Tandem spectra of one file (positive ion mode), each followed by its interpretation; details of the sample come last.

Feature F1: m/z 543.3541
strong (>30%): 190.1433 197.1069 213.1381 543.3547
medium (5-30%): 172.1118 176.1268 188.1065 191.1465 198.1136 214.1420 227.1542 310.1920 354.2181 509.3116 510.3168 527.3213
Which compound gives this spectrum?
Low-mass fragments fit 172.1118 C12H14N+. Ranked ion formulas (unconfirmed): C30H47N4O5+ (96% of fragment height). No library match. Observed at 6.6 min.

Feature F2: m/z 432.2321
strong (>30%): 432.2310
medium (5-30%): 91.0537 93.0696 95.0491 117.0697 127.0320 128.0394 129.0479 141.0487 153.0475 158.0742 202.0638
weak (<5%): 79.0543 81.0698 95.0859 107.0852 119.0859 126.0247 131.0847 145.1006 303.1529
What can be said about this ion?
Low-mass fragments fit 117.0697 C9H9+, 95.0491 C6H7O+, 93.0696 C7H9+, 91.0537 C7H7+, 79.0543 C6H7+. Often a marker: 91.0537 (benzyl or tropylium); isomers are possible. Ranked ion formulas (unconfirmed): C23H34N3O3S+ (95% of fragment height). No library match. Observed at 6.8 min.

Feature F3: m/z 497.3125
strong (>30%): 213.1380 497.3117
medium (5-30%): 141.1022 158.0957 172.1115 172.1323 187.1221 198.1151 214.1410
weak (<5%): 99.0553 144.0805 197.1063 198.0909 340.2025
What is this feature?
Low-mass fragments fit 172.1115 C12H14N+, 158.0957 C11H12N+, 141.1022 C7H13N2O+. Ranked ion formulas (unconfirmed): C28H41N4O4+ (100% of fragment height). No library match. Observed at 6.8 min.

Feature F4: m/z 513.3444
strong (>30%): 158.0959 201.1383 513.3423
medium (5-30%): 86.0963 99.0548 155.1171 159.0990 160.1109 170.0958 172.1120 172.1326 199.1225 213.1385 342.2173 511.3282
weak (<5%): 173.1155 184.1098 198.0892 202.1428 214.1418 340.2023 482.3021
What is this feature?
Peaks explained: 201.1383 C13H17N2+, 158.0959 C11H12N+. Tentatively CNC(C(=O)NC(C(=O)N(C)C(C=C(C)C(=O)O)C(C)C)C(C)(C)C)C(C)(C)c1c[nH]c2ccccc12 or a related isomer (C29H44N4O4, [M+H]+). Likely class: Carboxylic acids and derivatives. Observed at 7.2 min.
Ranked candidates for C29H44N4O4 [M+H]+: CNC(C(=O)NC(C(=O)N(C)C(C=C(C)C(=O)O)C(C)C)C(C)(C)C)C(C)(C)c1c[nH]c2ccccc12, p=0.36; CNC(C(=O)NC(C(=O)N(C)C(C=C(C)C(=O)O)C(C)C)C(C)(C)C)C(C)(C)C1=Nc2ccccc2C1, p=0.05; none of these, p=0.59

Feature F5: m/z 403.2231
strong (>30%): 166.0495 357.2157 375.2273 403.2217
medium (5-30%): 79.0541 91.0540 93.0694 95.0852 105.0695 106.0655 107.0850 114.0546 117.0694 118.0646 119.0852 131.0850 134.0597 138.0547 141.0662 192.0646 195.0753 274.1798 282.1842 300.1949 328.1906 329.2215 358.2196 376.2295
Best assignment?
Precursor loses CO to 375.2273, CH2O2 to 357.2157, C2H2O3 to 329.2215, C2H5NO2 to 328.1906. Peaks explained: 375.2273 C21H31N2O4+, 357.2157 C21H29N2O3+, 166.0495 C8H8NO3+. Ion formula probably C22H31N2O5+. Observed at 7.7 min.

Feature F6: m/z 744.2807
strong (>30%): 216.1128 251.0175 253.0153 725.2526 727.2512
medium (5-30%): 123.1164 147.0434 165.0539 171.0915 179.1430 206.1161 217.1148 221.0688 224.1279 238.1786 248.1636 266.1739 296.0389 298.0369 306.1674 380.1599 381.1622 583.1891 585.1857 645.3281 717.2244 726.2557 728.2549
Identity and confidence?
Precursor loses NH3 to 727.2512. Low-mass fragments fit 123.1164 C9H15+. No formula scored well. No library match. Observed at 8.2 min.

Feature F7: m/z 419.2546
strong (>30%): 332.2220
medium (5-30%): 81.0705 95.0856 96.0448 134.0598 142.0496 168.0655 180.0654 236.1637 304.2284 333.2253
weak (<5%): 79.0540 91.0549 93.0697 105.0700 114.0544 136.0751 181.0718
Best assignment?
Low-mass fragments fit 168.0655 C8H10NO3+, 142.0496 C6H8NO3+, 96.0448 C5H6NO+, 95.0856 C7H11+, 81.0705 C6H9+. No formula scored well. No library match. Observed at 8.3 min.

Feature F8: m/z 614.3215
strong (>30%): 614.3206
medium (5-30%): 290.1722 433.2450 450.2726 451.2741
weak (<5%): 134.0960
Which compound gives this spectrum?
Ion formula probably C36H44N3O6+. Another ion of the same compound would help confirm this. Observed at 8.8 min.

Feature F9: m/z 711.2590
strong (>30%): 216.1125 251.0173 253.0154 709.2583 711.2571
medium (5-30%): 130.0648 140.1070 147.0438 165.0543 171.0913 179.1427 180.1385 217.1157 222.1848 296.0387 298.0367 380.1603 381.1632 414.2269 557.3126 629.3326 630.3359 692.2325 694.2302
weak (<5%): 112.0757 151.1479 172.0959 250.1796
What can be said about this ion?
Low-mass fragments fit 171.0913 C11H11N2+, 140.1070 C8H14NO+, 130.0648 C9H8N+. No formula scored well. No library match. Observed at 8.9 min.

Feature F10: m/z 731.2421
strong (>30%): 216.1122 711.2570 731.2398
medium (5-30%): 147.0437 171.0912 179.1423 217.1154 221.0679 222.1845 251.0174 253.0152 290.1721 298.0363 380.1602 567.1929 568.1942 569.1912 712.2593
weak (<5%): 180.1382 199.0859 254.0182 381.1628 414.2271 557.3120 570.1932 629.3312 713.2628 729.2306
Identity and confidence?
Fragments: 290.1721 C15H25NNaO3+, 222.1845 C14H24NO+, 216.1122 C12H14N3O+. Ion formula probably C36H45BrN4NaO6+. Observed at 8.9 min.

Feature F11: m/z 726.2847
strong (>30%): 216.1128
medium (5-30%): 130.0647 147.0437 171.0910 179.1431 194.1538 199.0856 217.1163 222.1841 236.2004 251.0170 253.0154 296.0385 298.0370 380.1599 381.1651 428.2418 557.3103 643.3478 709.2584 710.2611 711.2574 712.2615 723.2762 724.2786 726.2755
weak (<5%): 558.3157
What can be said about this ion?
Precursor loses NH3 to 709.2584. Main product ions: 251.0170 C11H12BrN2+, 216.1128 C12H14N3O+. Ion formula probably C36H49BrN5O6+. Observed at 9.3 min.
Ranked candidates for C36H45BrN4O6 [M+NH4]+: Jasplakinolide, CC1=CC(C)CC(C)OC(=O)CC(c2ccc(O)cc2)N=C(O)C(Cc2c(Br)[nH]c3ccccc23)N(C)C(=O)C(C)N=C(O)C(C)C1, p=0.47; none of these, p=0.53

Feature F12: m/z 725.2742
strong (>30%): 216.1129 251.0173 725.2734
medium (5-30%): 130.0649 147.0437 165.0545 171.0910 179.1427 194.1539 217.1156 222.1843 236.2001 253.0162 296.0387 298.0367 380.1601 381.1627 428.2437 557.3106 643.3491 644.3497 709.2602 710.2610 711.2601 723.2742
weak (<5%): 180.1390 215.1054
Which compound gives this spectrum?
Low-mass fragments fit 171.0910 C11H11N2+, 130.0649 C9H8N+. No formula scored well. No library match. Observed at 9.3 min.

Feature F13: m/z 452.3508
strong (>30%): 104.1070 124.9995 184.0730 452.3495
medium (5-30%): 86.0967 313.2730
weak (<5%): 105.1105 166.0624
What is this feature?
Fragment formulas: 166.0624 C5H13NO3P+, 124.9995 C2H6O4P+, 104.1070 C5H14NO+, 86.0967 C5H12N+. Tentatively 8-decoxyoctyl 2-(trimethylazaniumyl)ethyl phosphate, CCCCCCCCCCOCCCCCCCCOP(=O)([O-])OCC[N+](C)(C)C or a related isomer (C23H50NO5P, [M+H]+). Observed at 9.6 min.

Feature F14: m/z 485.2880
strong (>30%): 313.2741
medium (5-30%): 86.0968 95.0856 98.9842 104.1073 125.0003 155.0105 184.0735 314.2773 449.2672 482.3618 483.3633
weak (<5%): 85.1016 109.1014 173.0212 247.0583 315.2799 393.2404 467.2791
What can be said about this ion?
Fragment formulas: 313.2741 C19H37O3+, 98.9842 H4O4P+. Probably LPG 16:0, C22H45O9P, as [M+H]+. Observed at 10.0 min.

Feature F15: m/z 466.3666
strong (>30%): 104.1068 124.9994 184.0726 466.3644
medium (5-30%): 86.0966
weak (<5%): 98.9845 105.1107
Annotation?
Low-mass fragments fit 104.1068 C5H14NO+, 86.0966 C5H12N+. Often a marker: 104.1068 (choline); isomers are possible. Ranked ion formulas (unconfirmed): C24H53NO5P+ (93% of fragment height). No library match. Observed at 10.7 min.

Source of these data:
Sample origin: Dictyonella (sponge)
Method: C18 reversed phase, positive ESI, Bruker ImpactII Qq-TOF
Setting: Solomon Islands
Material: frozen sponge tissue
Extract: dichloromethane-methanol (1:1)
Study: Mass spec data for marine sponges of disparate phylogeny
Keywords: Marine sponge, Natural products
MassIVE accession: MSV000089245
